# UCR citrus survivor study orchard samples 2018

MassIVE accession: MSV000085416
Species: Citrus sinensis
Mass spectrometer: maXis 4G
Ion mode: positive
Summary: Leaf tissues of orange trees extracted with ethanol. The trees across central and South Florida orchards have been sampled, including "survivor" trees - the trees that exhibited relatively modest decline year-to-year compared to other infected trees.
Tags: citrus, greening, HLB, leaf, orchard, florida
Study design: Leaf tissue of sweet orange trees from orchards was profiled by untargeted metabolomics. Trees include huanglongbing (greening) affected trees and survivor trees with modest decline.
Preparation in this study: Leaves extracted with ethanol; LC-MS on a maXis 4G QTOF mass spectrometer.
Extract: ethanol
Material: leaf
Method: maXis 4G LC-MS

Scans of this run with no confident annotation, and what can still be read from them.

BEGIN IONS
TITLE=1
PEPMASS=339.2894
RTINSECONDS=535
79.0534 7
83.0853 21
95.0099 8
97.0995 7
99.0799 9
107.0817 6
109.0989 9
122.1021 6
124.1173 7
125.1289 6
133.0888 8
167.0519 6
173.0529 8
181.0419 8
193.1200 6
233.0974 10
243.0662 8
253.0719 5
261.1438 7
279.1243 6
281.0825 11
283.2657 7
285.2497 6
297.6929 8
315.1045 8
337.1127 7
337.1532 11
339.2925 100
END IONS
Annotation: Small ions: 83.0853 C6H11+, 79.0534 C6H7+. No confident formula. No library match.

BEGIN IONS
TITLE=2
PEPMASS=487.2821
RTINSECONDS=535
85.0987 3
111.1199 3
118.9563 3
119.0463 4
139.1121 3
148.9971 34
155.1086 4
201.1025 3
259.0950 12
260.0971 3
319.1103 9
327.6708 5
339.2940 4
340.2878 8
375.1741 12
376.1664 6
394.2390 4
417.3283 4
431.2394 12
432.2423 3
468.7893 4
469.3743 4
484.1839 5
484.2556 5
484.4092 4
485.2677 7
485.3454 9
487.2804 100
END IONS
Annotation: Tentative composition C23H45NaO7P+. A better scan would help confirm this.

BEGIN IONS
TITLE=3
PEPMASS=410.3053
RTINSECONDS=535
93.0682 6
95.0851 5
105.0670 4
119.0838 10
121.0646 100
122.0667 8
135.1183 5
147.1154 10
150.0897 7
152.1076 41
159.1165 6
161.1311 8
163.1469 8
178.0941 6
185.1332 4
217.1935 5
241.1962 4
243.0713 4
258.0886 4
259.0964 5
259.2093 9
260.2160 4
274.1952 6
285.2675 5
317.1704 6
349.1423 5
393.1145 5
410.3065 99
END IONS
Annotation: Small ions: 163.1469 C12H19+, 161.1311 C12H17+, 159.1165 C12H15+, 147.1154 C11H15+, 121.0646 C8H9O+, 95.0851 C7H11+. No confident formula. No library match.

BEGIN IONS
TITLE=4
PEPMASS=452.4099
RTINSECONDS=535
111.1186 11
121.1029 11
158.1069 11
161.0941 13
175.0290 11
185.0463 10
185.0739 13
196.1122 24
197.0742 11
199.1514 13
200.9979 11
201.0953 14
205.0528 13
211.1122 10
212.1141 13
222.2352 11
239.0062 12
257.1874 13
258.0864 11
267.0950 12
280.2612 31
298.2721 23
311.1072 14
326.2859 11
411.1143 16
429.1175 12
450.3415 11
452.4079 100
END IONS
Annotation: Tentative composition C28H54NO3+. A better scan would help confirm this. Some main peaks are unassigned, so the spectrum may be mixed.

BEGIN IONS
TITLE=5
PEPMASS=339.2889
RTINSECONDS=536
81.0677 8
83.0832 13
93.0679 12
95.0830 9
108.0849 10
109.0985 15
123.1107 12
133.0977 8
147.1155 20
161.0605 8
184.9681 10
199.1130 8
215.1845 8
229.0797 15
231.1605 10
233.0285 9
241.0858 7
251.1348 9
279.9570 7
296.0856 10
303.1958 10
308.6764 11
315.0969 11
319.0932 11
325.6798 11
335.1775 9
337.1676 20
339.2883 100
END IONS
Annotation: Tentative composition C21H39O3+.

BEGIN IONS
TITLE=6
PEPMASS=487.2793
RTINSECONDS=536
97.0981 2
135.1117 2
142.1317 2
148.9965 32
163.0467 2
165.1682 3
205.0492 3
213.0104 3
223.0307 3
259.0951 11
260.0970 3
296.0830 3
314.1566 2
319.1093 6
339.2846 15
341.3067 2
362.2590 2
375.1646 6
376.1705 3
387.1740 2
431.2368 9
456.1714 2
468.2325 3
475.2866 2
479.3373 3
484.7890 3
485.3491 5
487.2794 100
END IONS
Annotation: Likely formula C23H45O7P ([M+Na]+, ion C23H45NaO7P+). Likely class: Glycerophospholipids. A better scan would help confirm this.
Chance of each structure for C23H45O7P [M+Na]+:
- CCCCCCCCC=CCCCCCCCC(=O)OCC(O)COP(=O)(O)OCC (0.37)
- CCCCCCCCC=CCCCCCCCC(=O)OCC(O)COP(=O)(OC)OC (0.20)
- not listed (0.43)
Fragment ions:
- 148.9965 C2H7NaO4P+
- 339.2846 C19H40NaO3+ (loss of C4H5O4P)
- 487.2794 C23H45NaO7P+ (precursor)

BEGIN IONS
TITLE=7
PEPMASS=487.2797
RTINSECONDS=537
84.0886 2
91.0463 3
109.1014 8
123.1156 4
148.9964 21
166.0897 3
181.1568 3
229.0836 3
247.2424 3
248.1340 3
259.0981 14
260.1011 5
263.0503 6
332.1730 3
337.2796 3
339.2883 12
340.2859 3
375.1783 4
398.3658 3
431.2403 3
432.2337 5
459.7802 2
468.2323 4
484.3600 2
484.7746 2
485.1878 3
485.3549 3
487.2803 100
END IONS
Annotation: Tentative composition C23H45NaO7P+. A better scan would help confirm this.

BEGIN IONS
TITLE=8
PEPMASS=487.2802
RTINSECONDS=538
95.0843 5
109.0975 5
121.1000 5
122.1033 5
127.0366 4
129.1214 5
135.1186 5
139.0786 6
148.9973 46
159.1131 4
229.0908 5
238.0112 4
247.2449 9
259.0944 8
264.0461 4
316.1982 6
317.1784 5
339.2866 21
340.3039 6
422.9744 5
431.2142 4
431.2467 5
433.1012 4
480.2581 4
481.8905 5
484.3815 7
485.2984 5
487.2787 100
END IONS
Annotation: Likely formula C23H45O7P ([M+Na]+, ion C23H45NaO7P+). A better scan would help confirm this.
Chance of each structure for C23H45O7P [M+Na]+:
- CCCCCCCCC=CCCCCCCCC(=O)OCC(O)COP(=O)(O)OCC (0.37)
- CCCCCCCCC=CCCCCCCCC(=O)OCC(O)COP(=O)(OC)OC (0.20)
- not listed (0.43)
Fragment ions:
- 95.0843 C7H11+
- 121.1000 C9H13+
- 127.0366 C4H8NaO3+
- 148.9973 C2H7NaO4P+
- 431.2142 C19H37NaO7P+ (loss of C4H8)
- 487.2787 C23H45NaO7P+ (precursor)

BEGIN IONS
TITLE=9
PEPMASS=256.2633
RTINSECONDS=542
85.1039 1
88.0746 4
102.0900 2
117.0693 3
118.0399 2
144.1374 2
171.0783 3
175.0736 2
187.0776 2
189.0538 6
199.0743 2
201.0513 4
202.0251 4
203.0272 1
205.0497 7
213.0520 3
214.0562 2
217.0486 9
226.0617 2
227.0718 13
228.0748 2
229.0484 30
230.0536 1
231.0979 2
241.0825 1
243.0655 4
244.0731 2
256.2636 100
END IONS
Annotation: Small ions: 88.0746 C4H10NO+. No confident formula. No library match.

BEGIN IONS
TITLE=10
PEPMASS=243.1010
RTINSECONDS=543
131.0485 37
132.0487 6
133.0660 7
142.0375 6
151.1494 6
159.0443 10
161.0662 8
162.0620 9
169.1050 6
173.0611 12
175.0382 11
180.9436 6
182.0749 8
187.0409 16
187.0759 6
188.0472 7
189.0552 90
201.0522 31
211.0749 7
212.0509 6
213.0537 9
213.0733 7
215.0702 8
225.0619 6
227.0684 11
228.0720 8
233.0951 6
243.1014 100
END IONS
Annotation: The ion is C15H15O3+. A better scan would help confirm this.

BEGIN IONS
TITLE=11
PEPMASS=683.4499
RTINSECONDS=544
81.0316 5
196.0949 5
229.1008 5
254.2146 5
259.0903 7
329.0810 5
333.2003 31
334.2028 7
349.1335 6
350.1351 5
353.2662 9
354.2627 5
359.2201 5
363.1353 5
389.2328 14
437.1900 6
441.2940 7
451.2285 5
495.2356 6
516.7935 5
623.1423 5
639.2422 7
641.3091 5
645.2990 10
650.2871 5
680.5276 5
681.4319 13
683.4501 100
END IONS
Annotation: Tentative composition C39H64NaO8+. A better scan would help confirm this.

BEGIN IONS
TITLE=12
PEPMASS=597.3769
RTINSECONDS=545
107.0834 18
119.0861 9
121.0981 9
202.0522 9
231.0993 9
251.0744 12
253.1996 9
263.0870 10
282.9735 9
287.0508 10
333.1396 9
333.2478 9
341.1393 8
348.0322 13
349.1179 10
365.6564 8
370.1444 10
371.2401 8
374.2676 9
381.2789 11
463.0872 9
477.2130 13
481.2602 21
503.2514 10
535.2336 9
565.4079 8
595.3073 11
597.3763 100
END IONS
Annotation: Tentative composition C34H54NaO7+. A better scan would help confirm this.

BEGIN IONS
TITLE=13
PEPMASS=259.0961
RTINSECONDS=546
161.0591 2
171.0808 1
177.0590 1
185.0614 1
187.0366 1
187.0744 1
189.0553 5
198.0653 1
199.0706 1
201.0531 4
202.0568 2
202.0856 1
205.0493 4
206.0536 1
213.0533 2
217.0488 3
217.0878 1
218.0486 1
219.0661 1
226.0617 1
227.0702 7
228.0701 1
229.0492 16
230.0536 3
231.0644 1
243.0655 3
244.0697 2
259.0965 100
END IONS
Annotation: Likely formula C15H14O4 ([M+H]+, ion C15H15O4+).
Chance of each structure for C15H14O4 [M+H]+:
- Xanthoxyletin, COc1c2c(cc3oc(=O)ccc13)OC(C)(C)C=C2 (0.24)
- 5-Methoxyseselin, COc1cc2c(c3oc(=O)ccc13)C=CC(C)(C)O2 (0.07)
- not listed (0.69)
Fragment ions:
- 161.0591 C10H9O2+ (loss of C5H6O2)
- 187.0744 C12H11O2+ (loss of C3H4O2)
- 201.0531 C12H9O3+ (loss of C3H6O)
- 205.0493 C11H9O4+ (loss of C4H6)
- 213.0533 C13H9O3+ (loss of C2H6O)
- 217.0488 C12H9O4+ (loss of C3H6)
- 227.0702 C14H11O3+ (loss of CH4O)
- 229.0492 C13H9O4+ (loss of C2H6)
- 231.0644 C13H11O4+ (loss of C2H4)
- 243.0655 C14H11O4+ (loss of CH4)
- 259.0965 C15H15O4+ (precursor)

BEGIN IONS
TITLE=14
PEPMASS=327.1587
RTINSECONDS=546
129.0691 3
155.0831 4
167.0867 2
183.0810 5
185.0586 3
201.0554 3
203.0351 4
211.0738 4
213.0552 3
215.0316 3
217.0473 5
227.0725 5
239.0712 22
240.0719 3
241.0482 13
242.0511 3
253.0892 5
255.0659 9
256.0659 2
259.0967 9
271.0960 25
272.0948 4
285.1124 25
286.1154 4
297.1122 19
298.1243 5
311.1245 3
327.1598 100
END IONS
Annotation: Likely formula C20H22O4 ([M+H]+, ion C20H23O4+). A better scan would help confirm this.
Chance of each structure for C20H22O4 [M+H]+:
- Dentatin, C=CC(C)(C)c1c2c(c(OC)c3ccc(=O)oc13)C=CC(C)(C)O2 (0.22)
- C=CCc1cc(OC)c(O)c(-c2cc(CC=C)c(O)c(OC)c2)c1 (0.11)
- Dehydrodieugenol, C=CCc1cc(OC)c(O)c(-c2cc(CC=C)cc(OC)c2O)c1 (0.09)
- C=CCc1cc(O)c(-c2cc(OC)c(CC=C)cc2O)cc1OC (0.05)
- C=CCc1cc(O)c(-c2c(O)cc(CC=C)cc2OC)c(OC)c1 (0.03)
- not listed (0.50)
Fragment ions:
- 129.0691 C10H9+ (loss of C10H14O4)
- 185.0586 C12H9O2+ (loss of C8H14O2)
- 211.0738 C14H11O2+ (loss of C6H12O2)
- 215.0316 C12H7O4+ (loss of C8H16)
- 217.0473 C12H9O4+ (loss of C8H14)
- 241.0482 C14H9O4+ (loss of C6H14)
- 259.0967 C15H15O4+ (loss of C5H8)
- 271.0960 C16H15O4+ (loss of C4H8)
- 285.1124 C17H17O4+ (loss of C3H6)
- 297.1122 C18H17O4+ (loss of C2H6)
- 311.1245 C19H19O4+ (loss of CH4)
- 327.1598 C20H23O4+ (precursor)

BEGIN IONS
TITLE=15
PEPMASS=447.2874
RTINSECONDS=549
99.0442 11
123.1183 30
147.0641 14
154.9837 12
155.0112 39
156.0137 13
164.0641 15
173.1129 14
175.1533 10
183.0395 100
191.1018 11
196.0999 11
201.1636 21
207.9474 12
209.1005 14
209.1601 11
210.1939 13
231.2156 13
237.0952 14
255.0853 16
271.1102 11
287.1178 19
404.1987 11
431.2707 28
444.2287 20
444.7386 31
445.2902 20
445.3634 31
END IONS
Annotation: Small ions: 99.0442 C5H7O2+. No confident formula. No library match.
